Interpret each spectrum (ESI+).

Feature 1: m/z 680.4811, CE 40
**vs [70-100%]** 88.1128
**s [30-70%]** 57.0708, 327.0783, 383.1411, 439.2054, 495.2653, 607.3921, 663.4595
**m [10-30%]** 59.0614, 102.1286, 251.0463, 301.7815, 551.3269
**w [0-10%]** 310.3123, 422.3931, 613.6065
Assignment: Best ion formula, uncertain: C42H67NO4P+. Retention time: 8.7 min.

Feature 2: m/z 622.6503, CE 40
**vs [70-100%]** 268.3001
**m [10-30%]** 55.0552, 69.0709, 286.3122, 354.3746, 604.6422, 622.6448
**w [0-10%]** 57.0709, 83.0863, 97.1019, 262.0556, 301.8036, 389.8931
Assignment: C41H84NO2+; most likely C41H83NO2 as [M+H]+. No structure assigned. Retention time: 8.7 min.

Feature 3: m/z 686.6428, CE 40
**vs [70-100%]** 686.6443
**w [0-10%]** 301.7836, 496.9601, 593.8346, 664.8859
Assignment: Composition C43H85NNaO3+; not identified further. This ion alone may not settle the call. Retention time: 8.7 min.

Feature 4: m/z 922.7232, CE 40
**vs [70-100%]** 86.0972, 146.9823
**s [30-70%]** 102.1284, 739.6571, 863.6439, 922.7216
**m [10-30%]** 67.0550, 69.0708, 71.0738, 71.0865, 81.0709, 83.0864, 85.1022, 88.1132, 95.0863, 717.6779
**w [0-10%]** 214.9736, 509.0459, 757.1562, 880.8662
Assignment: By mass alone: 102.1284 C6H16N+, 95.0863 C7H11+, 86.0972 C5H12N+, 85.1022 C6H13+, 83.0864 C6H11+, 81.0709 C6H9+, 69.0708 C5H9+, 67.0550 C5H7+. Formula: undetermined. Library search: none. Retention time: 8.7 min.

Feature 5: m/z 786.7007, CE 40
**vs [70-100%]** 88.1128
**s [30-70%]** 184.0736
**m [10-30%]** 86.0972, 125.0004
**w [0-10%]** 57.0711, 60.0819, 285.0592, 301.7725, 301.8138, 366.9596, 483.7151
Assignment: By mass alone: 88.1128 C5H14N+, 86.0972 C5H12N+. Formula: undetermined. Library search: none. Retention time: 8.7 min.

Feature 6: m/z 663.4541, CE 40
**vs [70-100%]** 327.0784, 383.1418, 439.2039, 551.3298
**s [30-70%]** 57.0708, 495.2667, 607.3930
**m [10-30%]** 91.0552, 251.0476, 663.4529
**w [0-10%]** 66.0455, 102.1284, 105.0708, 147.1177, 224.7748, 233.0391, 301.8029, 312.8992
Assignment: By mass alone: 147.1177 C11H15+, 102.1284 C6H16N+, 91.0552 C7H7+. Formula: undetermined. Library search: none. Retention time: 8.7 min.

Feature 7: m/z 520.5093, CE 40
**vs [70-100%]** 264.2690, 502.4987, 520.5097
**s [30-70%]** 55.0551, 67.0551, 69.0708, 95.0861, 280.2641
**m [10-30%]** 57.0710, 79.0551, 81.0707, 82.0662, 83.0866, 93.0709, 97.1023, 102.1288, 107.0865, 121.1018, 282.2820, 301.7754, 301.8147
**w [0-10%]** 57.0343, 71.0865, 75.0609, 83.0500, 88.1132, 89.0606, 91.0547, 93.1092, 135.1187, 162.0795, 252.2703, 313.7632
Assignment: Composition C34H66NO2+; not identified further. (p = 0.99). Retention time: 8.7 min.
Assigned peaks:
m/z 55.0551 C4H7+
m/z 57.0343 C3H5O+
m/z 57.0710 C4H9+
m/z 67.0551 C5H7+
m/z 69.0708 C5H9+
m/z 71.0865 C5H11+
m/z 79.0551 C6H7+
m/z 81.0707 C6H9+
m/z 82.0662 C5H8N+
m/z 83.0500 C5H7O+
m/z 83.0866 C6H11+
m/z 88.1132 C5H14N+
m/z 91.0547 C7H7+
m/z 93.0709 C7H9+
m/z 95.0861 C7H11+
m/z 97.1023 C7H13+
m/z 102.1288 C6H16N+
m/z 107.0865 C8H11+
m/z 121.1018 C9H13+
m/z 135.1187 C10H15+
m/z 252.2703 C17H34N+
m/z 520.5097 C34H66NO2+ (precursor)

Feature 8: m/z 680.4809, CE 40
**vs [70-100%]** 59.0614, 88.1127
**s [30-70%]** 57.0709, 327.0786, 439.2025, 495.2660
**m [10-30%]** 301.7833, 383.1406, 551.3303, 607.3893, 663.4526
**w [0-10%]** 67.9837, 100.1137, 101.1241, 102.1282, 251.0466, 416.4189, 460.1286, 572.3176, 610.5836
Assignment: Composition C42H67NO4P+; not identified further. This ion alone may not settle the call. Retention time: 8.7 min.

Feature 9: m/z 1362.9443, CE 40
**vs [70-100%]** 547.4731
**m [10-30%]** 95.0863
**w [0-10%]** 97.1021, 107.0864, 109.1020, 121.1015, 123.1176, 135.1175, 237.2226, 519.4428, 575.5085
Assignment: By mass alone: 135.1175 C10H15+, 121.1015 C9H13+, 97.1021 C7H13+, 95.0863 C7H11+. Formula: undetermined. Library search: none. Retention time: 8.7 min.

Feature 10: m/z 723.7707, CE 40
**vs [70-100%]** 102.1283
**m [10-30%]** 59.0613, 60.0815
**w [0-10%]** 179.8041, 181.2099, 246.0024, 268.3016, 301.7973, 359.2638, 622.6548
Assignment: Formula candidates: C47H99N2O2+ (score 0.71, explains 63%). If C47H99N2O2+: main product ions: 268.3016 C18H38N+, 102.1283 C6H16N+, 60.0815 C3H10N+, 59.0613 C2H7N2+. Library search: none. Retention time: 8.7 min.

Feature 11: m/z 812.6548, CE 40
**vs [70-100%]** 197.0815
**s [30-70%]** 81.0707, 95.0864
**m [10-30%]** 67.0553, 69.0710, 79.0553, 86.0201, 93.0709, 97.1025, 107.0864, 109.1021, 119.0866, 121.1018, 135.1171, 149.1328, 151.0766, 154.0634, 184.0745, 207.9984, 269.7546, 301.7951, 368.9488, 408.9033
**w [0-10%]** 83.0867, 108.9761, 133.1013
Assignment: By mass alone: 151.0766 C9H11O2+, 121.1018 C9H13+, 119.0866 C9H11+, 109.1021 C8H13+, 107.0864 C8H11+, 95.0864 C7H11+, 93.0709 C7H9+, 81.0707 C6H9+. Formula: undetermined. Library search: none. Retention time: 8.7 min.

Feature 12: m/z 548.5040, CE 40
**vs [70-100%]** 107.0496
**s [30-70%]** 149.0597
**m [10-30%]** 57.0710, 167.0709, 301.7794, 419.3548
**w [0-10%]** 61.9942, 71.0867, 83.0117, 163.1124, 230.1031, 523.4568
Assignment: [M+NH4]+ of C35H62O3; probably Irganox 1076, CCCCCCCCCCCCCCCCCCOC(=O)CCc1cc(C(C)(C)C)c(O)c(C(C)(C)C)c1 or a near isomer. (p = 0.80). Retention time: 8.7 min.
Chance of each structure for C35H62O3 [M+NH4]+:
0.80 Irganox 1076, CCCCCCCCCCCCCCCCCCOC(=O)CCc1cc(C(C)(C)C)c(O)c(C(C)(C)C)c1
0.20 other
Assigned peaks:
m/z 57.0710 C4H9+
m/z 71.0867 C5H11+
m/z 107.0496 C7H7O+
m/z 149.0597 C9H9O2+
m/z 163.1124 C11H15O+
m/z 167.0709 C9H11O3+
m/z 419.3548 C27H47O3+

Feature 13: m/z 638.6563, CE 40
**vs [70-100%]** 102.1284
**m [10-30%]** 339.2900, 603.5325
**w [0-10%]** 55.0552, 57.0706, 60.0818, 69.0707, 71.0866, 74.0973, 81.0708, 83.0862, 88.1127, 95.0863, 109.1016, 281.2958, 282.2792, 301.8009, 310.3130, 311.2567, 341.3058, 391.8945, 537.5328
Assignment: By mass alone: 102.1284 C6H16N+, 69.0707 C5H9+. Formula candidates: C40H84N3O2+ (score 0.20, explains 63%). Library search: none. Retention time: 8.7 min.

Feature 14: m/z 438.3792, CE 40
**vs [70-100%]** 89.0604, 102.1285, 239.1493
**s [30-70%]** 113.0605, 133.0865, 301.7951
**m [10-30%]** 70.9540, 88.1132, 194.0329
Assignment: Best ion formula, uncertain: C23H52NO6+. (p = 0.75). Retention time: 8.7 min.
Assigned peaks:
m/z 113.0605 C6H9O2+

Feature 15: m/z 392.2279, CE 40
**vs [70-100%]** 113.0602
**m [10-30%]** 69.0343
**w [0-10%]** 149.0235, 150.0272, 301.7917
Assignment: [M+NH4]+ of C18H30O8; a weak lead is C=C(C)C(=O)OCCOCCOCCOCCOCCOC(=O)C(=C)C or something close to it. (p = 0.52). Retention time: 8.7 min.
Chance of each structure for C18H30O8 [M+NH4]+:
0.37 C=C(C)C(=O)OCCOCCOCCOCCOCCOC(=O)C(=C)C
0.63 other
Assigned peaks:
m/z 69.0343 C4H5O+
m/z 113.0602 C6H9O2+
m/z 149.0235 C8H5O3+

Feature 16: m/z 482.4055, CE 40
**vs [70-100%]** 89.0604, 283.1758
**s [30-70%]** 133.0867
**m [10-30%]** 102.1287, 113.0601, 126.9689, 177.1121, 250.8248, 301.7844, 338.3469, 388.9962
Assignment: C25H56NO7+; most likely C25H52O7 as [M+NH4]+. No structure assigned. (p = 0.90). Retention time: 8.7 min.
Chance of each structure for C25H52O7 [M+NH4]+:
0.28 CCCCCCCCCCCCCOCCOCCOCCOCCOCCOCCO
0.06 CCCCCCCCCCCC(C)OCCOCCOCCOCCOCCOCCO (in silico)
0.66 other
Assigned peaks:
m/z 113.0601 C6H9O2+

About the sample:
Source: Homo sapiens; Rickettsia parkeri
Instrument: Thermo Q Exactive HF hybrid Orbitrap
Material: A549 cells
Treatment: Rickettsia parkeri infection
Time: 4 days
Strain: A549
Study: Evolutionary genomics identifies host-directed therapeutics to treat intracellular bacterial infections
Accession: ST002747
